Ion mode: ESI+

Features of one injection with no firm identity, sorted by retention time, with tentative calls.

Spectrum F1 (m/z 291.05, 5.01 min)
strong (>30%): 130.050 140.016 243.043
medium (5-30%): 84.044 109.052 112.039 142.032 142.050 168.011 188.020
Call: By mass alone: 142.050 C6H8NO3+, 130.050 C5H8NO3+, 112.039 C5H6NO2+, 84.044 C4H6NO+. No confident formula. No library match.

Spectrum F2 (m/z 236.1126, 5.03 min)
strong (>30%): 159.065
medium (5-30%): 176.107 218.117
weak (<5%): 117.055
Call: By mass alone: 159.065 C7H11O4+. No confident formula. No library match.

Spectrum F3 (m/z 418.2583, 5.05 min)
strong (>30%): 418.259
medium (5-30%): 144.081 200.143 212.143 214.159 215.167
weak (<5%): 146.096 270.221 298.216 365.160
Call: By mass alone: 146.096 C10H12N+, 144.081 C10H10N+. No confident formula. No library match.

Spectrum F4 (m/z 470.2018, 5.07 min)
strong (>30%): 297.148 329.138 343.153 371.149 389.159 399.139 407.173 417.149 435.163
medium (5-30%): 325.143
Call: No confident formula. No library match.

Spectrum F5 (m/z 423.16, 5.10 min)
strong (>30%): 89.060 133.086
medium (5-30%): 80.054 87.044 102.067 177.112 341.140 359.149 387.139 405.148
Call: By mass alone: 89.060 C4H9O2+, 87.044 C4H7O2+. Often a marker: 89.060 (polyethylene glycol unit); isomers are possible. No confident formula. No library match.

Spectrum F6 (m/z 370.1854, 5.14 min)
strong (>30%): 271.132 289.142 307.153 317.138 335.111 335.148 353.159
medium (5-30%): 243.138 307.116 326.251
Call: No confident formula. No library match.

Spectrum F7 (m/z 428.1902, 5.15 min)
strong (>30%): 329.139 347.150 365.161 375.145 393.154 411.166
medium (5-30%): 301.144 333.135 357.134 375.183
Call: No confident formula. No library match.

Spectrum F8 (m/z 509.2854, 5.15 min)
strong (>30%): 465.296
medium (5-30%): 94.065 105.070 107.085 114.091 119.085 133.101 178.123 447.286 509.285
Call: By mass alone: 119.085 C9H11+, 114.091 C6H12NO+, 107.085 C8H11+, 105.070 C8H9+, 94.065 C6H8N+. No confident formula. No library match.
